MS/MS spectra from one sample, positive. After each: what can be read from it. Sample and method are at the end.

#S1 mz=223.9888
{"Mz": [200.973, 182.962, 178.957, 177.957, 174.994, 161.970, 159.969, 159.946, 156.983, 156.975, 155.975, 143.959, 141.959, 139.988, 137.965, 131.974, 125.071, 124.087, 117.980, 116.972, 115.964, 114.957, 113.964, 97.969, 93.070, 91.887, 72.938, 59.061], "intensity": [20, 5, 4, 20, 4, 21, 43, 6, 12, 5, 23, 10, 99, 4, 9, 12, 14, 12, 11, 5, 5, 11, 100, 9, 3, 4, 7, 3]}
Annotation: Reads as inorganic or metal-containing ion. Retention 340 s.

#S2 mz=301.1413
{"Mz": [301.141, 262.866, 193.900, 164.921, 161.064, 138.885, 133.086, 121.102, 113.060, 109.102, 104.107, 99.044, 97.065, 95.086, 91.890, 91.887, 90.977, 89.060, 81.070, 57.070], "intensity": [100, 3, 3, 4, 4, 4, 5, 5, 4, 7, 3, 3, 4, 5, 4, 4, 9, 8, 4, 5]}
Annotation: Tentative composition C16H22NaO4+. A better scan would help confirm this. Retention 344 s.

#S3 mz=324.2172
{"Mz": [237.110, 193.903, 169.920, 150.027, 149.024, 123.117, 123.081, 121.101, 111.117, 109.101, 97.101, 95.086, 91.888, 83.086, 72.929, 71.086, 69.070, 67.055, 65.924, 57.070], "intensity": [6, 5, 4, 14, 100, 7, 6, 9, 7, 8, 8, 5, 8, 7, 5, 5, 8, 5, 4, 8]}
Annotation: Peaks explained: 149.024 C8H5O3+, 121.101 C9H13+. Likely Dipentyl phthalate, CCCCCOC(=O)c1ccccc1C(=O)OCCCCC or a close isomer (C18H26O4, [M+NH4]+). Likely class: Benzene and substituted derivatives. Retention 344 s.
Candidates for C18H26O4 [M+NH4]+, with the chance of each: Dipentyl phthalate, CCCCCOC(=O)c1ccccc1C(=O)OCCCCC, p=0.44; dipentan-2-yl benzene-1,4-dicarboxylate, CCCC(C)OC(=O)c1ccc(C(=O)OC(C)CCC)cc1, p=0.04; not listed, p=0.52

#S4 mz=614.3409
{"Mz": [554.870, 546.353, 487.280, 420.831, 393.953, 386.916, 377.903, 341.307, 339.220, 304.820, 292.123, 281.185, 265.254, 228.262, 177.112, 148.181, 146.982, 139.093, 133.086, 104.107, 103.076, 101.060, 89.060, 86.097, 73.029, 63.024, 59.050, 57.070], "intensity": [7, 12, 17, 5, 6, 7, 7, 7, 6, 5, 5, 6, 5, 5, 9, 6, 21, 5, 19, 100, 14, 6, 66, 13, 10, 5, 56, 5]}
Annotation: Low-mass fragments fit 133.086 C6H13O3+, 104.107 C5H14NO+, 103.076 C5H11O2+, 101.060 C5H9O2+, 89.060 C4H9O2+, 86.097 C5H12N+, 73.029 C3H5O2+, 59.050 C3H7O+. Formula: undetermined. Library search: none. Retention 345 s.

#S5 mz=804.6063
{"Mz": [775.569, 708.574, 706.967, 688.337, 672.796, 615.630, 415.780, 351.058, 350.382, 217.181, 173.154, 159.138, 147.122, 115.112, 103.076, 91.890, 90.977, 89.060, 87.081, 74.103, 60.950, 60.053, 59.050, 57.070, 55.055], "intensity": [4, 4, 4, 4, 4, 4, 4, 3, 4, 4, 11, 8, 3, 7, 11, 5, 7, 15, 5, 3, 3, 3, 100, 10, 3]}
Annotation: Main product ions: 89.060 C4H9O2+, 59.050 C3H7O+. Tentative composition C40H86NO14+. Retention 346 s.

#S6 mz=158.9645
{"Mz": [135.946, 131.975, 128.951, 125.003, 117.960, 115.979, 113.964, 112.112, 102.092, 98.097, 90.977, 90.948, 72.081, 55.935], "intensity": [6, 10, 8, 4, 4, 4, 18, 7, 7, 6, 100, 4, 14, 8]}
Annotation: Reads as inorganic or metal-containing ion. Retention 348 s.

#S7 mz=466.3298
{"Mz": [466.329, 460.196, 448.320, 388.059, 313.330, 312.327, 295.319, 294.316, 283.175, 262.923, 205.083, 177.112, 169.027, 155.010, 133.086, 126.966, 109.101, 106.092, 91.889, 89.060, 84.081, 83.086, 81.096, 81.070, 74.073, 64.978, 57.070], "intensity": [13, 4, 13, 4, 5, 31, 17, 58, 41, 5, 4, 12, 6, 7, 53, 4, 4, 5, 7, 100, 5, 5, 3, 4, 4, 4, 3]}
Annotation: Mass differences fit H2O to 448.320. Fragments: 448.320 C23H47NO5P+, 312.327 C20H42NO+, 294.316 C20H40N+, 155.010 C3H8O5P+. Tentatively the lipid LPE O-18:1 (C23H48NO6P, [M+H]+). Retention 350 s.

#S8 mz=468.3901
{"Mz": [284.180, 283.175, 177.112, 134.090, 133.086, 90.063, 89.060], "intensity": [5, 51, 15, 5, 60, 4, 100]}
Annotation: C24H54NO7+; most likely C24H50O7 as [M+NH4]+. No structure assigned. Retention 353 s.
Candidates for C24H50O7 [M+NH4]+, with the chance of each: Hexaethylene glycol monododecyl ether, CCCCCCCCCCCCOCCOCCOCCOCCOCCOCCO, p=0.15; CCCCCCCCCCC(C)OCCOCCOCCOCCOCCOCCO (in silico), p=0.05; CCCCCCCC(CCCC)OCCOCCOCCOCCOCCOCCO, p=0.04; not listed, p=0.76

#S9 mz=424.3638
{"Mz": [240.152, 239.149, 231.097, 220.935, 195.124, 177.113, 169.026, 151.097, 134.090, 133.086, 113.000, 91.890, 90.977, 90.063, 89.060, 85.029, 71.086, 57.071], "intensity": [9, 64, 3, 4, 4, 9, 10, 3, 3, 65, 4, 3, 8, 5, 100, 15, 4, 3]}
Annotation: Assigned ions: 239.149 C10H23O6+, 85.029 C4H5O2+. Likely Laureth-5, CCCCCCCCCCCCOCCOCCOCCOCCOCCO or a close isomer (C22H46O6, [M+NH4]+). Retention 355 s.
Candidates for C22H46O6 [M+NH4]+, with the chance of each: Laureth-5, CCCCCCCCCCCCOCCOCCOCCOCCOCCO, p=0.48; CCCCCCCCCCC(C)OCCOCCOCCOCCOCCO, p=0.17; CCCCCCCCCC(CC)OCCOCCOCCOCCOCCO, p=0.09; CCCCCCCC(CCCC)OCCOCCOCCOCCOCCO, p=0.04; not listed, p=0.22

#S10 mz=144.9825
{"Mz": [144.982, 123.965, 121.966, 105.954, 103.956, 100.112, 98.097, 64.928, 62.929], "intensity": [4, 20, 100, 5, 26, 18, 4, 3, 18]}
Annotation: Reads as inorganic or metal-containing ion. Retention 356 s.

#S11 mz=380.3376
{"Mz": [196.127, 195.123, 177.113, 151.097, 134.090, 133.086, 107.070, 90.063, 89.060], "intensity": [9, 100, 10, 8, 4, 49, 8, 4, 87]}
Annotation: Assigned ions: 195.123 C8H19O5+, 151.097 C6H15O4+, 107.070 C4H11O3+. [M+NH4]+ of C20H42O5; a weak lead is 3,6,9,12-Tetraoxatetracosan-1-ol, CCCCCCCCCCCCOCCOCCOCCOCCO or something close to it. Retention 356 s.
Candidates for C20H42O5 [M+NH4]+, with the chance of each: 3,6,9,12-Tetraoxatetracosan-1-ol, CCCCCCCCCCCCOCCOCCOCCOCCO, p=0.69; 2-[2-[2-(2-dodecan-2-yloxyethoxy)ethoxy]ethoxy]ethanol, CCCCCCCCCCC(C)OCCOCCOCCOCCO, p=0.09; 2-[2-[2-(2-dodecan-3-yloxyethoxy)ethoxy]ethoxy]ethanol, CCCCCCCCCC(CC)OCCOCCOCCOCCO, p=0.06; not listed, p=0.16

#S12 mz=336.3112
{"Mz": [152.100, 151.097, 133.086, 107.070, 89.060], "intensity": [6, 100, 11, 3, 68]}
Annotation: Likely Triethylene Glycol Monododecyl Ether, CCCCCCCCCCCCOCCOCCOCCO or a close isomer (C18H38O4, [M+NH4]+). Retention 356 s.
Candidates for C18H38O4 [M+NH4]+, with the chance of each: Triethylene Glycol Monododecyl Ether, CCCCCCCCCCCCOCCOCCOCCO, p=0.78; 2-[2-(2-dodecan-2-yloxyethoxy)ethoxy]ethanol, CCCCCCCCCCC(C)OCCOCCOCCO, p=0.05; 2-[2-(2-dodecan-3-yloxyethoxy)ethoxy]ethanol, CCCCCCCCCC(CC)OCCOCCOCCO, p=0.04; not listed, p=0.13

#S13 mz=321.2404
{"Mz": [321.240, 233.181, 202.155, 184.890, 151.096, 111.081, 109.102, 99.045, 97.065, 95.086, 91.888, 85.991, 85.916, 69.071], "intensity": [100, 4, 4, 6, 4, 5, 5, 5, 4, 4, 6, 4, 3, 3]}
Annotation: Composition C18H34NaO3+; not identified further. Another ion of the same compound would help confirm this. Retention 357 s.

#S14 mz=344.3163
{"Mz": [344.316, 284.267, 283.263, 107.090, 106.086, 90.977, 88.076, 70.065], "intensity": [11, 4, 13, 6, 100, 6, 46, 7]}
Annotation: Likely N,N-bis(2-hydroxyethyl)hexadecanamide, CCCCCCCCCCCCCCCC(=O)N(CCO)CCO or a close isomer (C20H41NO3, [M+H]+). Retention 358 s.
Candidates for C20H41NO3 [M+H]+, with the chance of each: N,N-bis(2-hydroxyethyl)hexadecanamide, CCCCCCCCCCCCCCCC(=O)N(CCO)CCO, p=0.77; not listed, p=0.23

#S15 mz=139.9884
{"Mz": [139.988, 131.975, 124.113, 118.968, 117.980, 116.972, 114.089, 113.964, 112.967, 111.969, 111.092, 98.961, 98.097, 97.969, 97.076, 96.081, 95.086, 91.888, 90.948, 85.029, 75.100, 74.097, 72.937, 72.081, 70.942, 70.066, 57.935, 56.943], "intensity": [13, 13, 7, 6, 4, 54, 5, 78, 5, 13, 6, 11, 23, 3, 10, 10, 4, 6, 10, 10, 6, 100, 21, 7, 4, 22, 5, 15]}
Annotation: Reads as inorganic or metal-containing ion. A better scan would help confirm this. Retention 359 s.

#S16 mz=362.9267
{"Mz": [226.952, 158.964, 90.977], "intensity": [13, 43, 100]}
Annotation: Reads as salt cluster ion (C5H5O10Na6+). Retention 360 s.

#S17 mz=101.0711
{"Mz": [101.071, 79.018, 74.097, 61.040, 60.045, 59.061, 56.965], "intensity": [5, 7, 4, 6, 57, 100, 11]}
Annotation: Mass differences fit C2H2O to 59.061. Main product ions: 60.045 C2H6NO+, 59.061 C2H7N2+. Tentative composition C4H9N2O+. Retention 363 s.

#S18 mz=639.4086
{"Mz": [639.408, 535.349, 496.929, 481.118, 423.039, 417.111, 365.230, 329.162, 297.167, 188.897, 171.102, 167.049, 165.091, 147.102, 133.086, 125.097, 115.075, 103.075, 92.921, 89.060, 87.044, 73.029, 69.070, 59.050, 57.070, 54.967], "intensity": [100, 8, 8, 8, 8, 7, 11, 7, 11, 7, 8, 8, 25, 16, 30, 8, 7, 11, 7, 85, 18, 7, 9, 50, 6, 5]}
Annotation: Assigned ions: 133.086 C6H13O3+, 89.060 C4H9O2+, 59.050 C3H7O+. Tentative composition C33H60NaO10+. Retention 363 s.

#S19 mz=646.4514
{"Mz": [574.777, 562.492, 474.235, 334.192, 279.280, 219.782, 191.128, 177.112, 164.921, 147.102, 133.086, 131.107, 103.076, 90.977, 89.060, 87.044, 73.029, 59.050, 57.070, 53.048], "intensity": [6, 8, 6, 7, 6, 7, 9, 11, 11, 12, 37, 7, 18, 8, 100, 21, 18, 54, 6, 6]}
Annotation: Low-mass fragments fit 147.102 C7H15O3+, 133.086 C6H13O3+, 131.107 C7H15O2+, 103.076 C5H11O2+, 89.060 C4H9O2+, 87.044 C4H7O2+, 73.029 C3H5O2+, 59.050 C3H7O+. Formula candidates: C34H64NO10+, score 0.09. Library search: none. Retention 365 s.

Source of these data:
Organism: Homo sapiens
Acquired on: Q Exactive
Study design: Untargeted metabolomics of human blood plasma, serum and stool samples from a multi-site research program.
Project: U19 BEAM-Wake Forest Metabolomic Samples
